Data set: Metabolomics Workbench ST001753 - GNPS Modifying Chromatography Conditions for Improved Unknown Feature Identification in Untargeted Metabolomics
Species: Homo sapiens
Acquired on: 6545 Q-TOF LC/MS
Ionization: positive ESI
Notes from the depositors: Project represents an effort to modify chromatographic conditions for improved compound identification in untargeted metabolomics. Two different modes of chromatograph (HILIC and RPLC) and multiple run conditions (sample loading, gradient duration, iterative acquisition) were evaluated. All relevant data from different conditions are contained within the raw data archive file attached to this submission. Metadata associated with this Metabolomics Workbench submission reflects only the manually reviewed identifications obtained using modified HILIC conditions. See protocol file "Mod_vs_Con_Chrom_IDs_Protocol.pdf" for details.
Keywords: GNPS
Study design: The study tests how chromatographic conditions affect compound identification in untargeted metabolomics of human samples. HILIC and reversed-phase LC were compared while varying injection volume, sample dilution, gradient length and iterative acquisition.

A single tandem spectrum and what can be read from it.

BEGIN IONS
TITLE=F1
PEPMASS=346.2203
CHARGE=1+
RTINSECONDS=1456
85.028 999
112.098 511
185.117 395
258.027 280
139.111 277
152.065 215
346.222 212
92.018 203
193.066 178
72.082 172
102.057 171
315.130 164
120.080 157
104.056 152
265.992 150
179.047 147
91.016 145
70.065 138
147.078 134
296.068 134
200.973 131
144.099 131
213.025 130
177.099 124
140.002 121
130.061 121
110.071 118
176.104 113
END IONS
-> Fragments with one fitting formula: 85.028 C4H5O2+, 72.082 C4H10N+, 70.065 C4H8N+.
